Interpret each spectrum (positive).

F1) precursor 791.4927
strong (>30%): 120.081 [C8H10N+] 188.143 [C13H18N+]
medium (5-30%): 86.096 [C5H12N+] 216.138 [C14H18NO+] 220.097 [C12H14NO3+] 234.149 [C14H20NO2+] 284.257 [C17H34NO2+] 288.159 [C17H22NO3+] 305.187 [C17H25N2O3+] 373.249 [C22H33N2O3+] 401.242 [C23H33N2O4+] 431.327 [C26H43N2O3+] 527.385 [C32H51N2O4+] 763.502 [C44H67N4O7+]
weak (<5%): 105.070 [C8H9+]
Result: Best ion formula, uncertain: C45H67N4O8+. RT = 508 s

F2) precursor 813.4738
strong (>30%): 813.478 [precursor]
medium (5-30%): 313.274 [C19H37O3+] 314.275 383.158 496.240 [C25H35N3NaO6+] 553.539 643.312 [C34H44N4NaO7+] 749.888
weak (<5%): 188.068 [C9H11NNaO2+] 254.927 388.980 647.107 787.605
Result: Best ion formula, uncertain: C45H66N4NaO8+. This ion alone may not settle the call. RT = 508 s

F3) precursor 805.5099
strong (>30%): 120.081 [C8H10N+] 188.143 [C13H18N+]
medium (5-30%): 86.097 [C5H12N+] 105.070 [C8H9+] 234.112 [C13H16NO3+] 234.149 [C14H20NO2+] 302.174 [C18H24NO3+] 319.201 [C18H27N2O3+] 387.264 [C23H35N2O3+] 415.258 [C24H35N2O4+] 431.328 [C26H43N2O3+] 630.449 777.516 [C45H69N4O7+]
weak (<5%): 347.197 [C19H27N2O4+]
Result: Best ion formula, uncertain: C46H69N4O8+. RT = 511 s

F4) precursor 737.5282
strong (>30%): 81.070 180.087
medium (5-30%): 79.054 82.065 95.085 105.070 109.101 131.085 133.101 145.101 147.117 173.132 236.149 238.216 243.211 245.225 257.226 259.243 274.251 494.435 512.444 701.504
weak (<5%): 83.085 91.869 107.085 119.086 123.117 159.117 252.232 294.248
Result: Low-mass fragments fit 173.132 C13H17+, 147.117 C11H15+, 145.101 C11H13+, 133.101 C10H13+, 131.085 C10H11+, 109.101 C8H13+, 105.070 C8H9+, 95.085 C7H11+, 82.065 C5H8N+, 81.070 C6H9+, 79.054 C6H7+. RT = 513 s

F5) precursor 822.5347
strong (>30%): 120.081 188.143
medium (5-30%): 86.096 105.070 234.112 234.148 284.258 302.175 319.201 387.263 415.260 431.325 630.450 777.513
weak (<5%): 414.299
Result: Precursor loses CH3NO to 777.513. Low-mass fragments fit 120.081 C8H10N+, 105.070 C8H9+, 86.096 C5H12N+. Commonly read as 120.081 (phenylalanine immonium), though other structures fit. RT = 515 s

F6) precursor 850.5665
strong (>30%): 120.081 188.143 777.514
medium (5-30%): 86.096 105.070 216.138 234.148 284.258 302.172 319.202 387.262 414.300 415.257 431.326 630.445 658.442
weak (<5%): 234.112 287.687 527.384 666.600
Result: Low-mass fragments fit 120.081 C8H10N+, 105.070 C8H9+, 86.096 C5H12N+. Commonly read as 120.081 (phenylalanine immonium), 86.096 (leucine or isoleucine immonium), though other structures fit. RT = 515 s

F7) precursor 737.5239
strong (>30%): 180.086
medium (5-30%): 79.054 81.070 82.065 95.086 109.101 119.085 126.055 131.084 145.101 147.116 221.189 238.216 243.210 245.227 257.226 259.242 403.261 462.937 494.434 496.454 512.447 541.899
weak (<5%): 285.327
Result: Low-mass fragments fit 147.116 C11H15+, 145.101 C11H13+, 126.055 C6H8NO2+, 119.085 C9H11+, 109.101 C8H13+, 95.086 C7H11+, 82.065 C5H8N+, 81.070 C6H9+, 79.054 C6H7+. RT = 515 s

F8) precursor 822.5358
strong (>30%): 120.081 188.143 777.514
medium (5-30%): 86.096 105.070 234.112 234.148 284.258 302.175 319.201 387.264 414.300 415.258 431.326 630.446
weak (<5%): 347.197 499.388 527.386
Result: Precursor loses CH3NO to 777.514. Low-mass fragments fit 120.081 C8H10N+, 105.070 C8H9+, 86.096 C5H12N+. Commonly read as 120.081 (phenylalanine immonium), though other structures fit. RT = 520 s

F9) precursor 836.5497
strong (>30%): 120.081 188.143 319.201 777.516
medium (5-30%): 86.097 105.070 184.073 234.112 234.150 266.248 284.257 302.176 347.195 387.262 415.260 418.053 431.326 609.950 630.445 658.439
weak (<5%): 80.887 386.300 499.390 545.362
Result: Low-mass fragments fit 120.081 C8H10N+, 105.070 C8H9+, 86.097 C5H12N+. Commonly read as 120.081 (phenylalanine immonium), though other structures fit. RT = 521 s

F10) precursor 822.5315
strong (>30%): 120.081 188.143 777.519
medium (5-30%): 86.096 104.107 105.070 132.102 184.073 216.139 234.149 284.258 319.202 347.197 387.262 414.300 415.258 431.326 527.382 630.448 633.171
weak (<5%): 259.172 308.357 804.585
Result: Low-mass fragments fit 132.102 C6H14NO2+, 120.081 C8H10N+, 105.070 C8H9+, 104.107 C5H14NO+, 86.096 C5H12N+. Commonly read as 120.081 (phenylalanine immonium), 104.107 (choline), though other structures fit. RT = 522 s

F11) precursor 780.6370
strong (>30%): 252.144 [C10H22NO6+] 498.378 [C28H52NO6+] 516.389 [C28H54NO7+] 780.635 [precursor]
medium (5-30%): 118.086 [C5H12NO2+] 184.073 [C9H12O4+•] 216.124 [C10H18NO4+] 454.389 [C27H52NO4+]
weak (<5%): 86.097 [C5H12N+] 95.085 [C7H11+] 100.076 [C5H10NO+] 178.108 [C7H16NO4+]
Result: Best ion formula, uncertain: C46H86NO8+. RT = 522 s

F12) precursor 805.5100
strong (>30%): 120.081 [C8H10N+] 188.143 [C13H18N+]
medium (5-30%): 86.096 [C5H12N+] 105.070 [C8H9+] 234.113 [C13H16NO3+] 234.149 [C14H20NO2+] 284.258 [C17H34NO2+] 302.175 [C18H24NO3+] 319.201 [C18H27N2O3+] 387.263 [C23H35N2O3+] 415.259 [C24H35N2O4+] 431.327 [C26H43N2O3+] 777.515 [C45H69N4O7+]
weak (<5%): 347.195 [C19H27N2O4+] 414.298 499.389 [C31H51N2O3+] 527.384 [C32H51N2O4+]
Result: Best ion formula, uncertain: C46H69N4O8+. RT = 522 s

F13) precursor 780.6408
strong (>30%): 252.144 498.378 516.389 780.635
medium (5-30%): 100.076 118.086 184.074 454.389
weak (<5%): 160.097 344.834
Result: Low-mass fragments fit 118.086 C5H12NO2+, 100.076 C5H10NO+. RT = 523 s

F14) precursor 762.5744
strong (>30%): 264.268 [C18H34N+] 282.279 [C18H36NO+] 568.530 [C35H70NO4+] 586.540 [C35H72NO5+]
medium (5-30%): 81.070 [C6H9+] 83.086 [C6H11+] 95.085 [C7H11+] 97.101 [C7H13+] 109.101 [C8H13+] 265.252 [C18H33O+] 300.289 [C18H38NO2+] 318.301 [C18H40NO3+] 335.258 [C21H35O3+] 532.508 [C35H66NO2+] 550.519 [C35H68NO3+]
weak (<5%): 79.054 [C6H7+] 121.101 [C9H13+] 252.268 [C17H34N+]
Result: Best ion formula, uncertain: C41H80NO11+. RT = 527 s

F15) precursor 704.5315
strong (>30%): 510.488 [C32H64NO3+]
medium (5-30%): 81.070 [C6H9+] 95.085 [C7H11+] 97.101 [C7H13+] 244.228 [C14H30NO2+] 254.284 [C17H36N+] 266.284 [C18H36N+] 284.295 [C18H38NO+] 492.477 [C32H62NO2+] 528.499 [C32H66NO4+]
weak (<5%): 83.085 [C6H11+]
Result: [M+H]+ of C38H73NO10; a weak lead is Alpha-Galactouronosylceramide II, CCCCCCCCCCCCCCCC(O)C(COC1OC(C(=O)O)C(O)C(O)C1O)NC(=O)C(O)CCCCCCCCCCCC or something close to it. RT = 527 s.
Possible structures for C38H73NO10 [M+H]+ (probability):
Alpha-Galactouronosylceramide II, CCCCCCCCCCCCCCCC(O)C(COC1OC(C(=O)O)C(O)C(O)C1O)NC(=O)C(O)CCCCCCCCCCCC 69%
not listed 31%

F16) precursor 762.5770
strong (>30%): 264.268 [C18H34N+] 282.279 [C18H36NO+] 300.289 [C18H38NO2+] 550.518 [C35H68NO3+] 568.529 [C35H70NO4+] 586.541 [C35H72NO5+]
medium (5-30%): 79.054 [C6H7+] 81.070 [C6H9+] 83.086 [C6H11+] 93.070 [C7H9+] 95.085 [C7H11+] 109.101 [C8H13+] 121.101 [C9H13+] 252.268 [C17H34N+] 265.253 [C18H33O+] 318.302 335.257 [C21H35O3+] 532.506 [C35H66NO2+]
weak (<5%): 133.101 [C10H13+] 135.117 [C10H15+] 268.263 [C17H34NO+] 305.211 [C19H29O3+]
Result: Best ion formula, uncertain: C41H80NO11+. RT = 527 s

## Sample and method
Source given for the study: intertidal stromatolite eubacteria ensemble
MS platform: Q Exactive
Preparation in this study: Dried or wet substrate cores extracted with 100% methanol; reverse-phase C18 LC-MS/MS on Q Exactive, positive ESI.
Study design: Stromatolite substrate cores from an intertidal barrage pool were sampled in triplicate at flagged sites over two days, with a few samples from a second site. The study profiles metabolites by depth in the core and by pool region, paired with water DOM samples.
Sample metadata: core depth: bottom; setting: Middle of pool; extract: methanol (100%); method: C18 reverse phase, positive ESI, Q Exactive; time: day 2; material: stromatolite substrate core
Dataset: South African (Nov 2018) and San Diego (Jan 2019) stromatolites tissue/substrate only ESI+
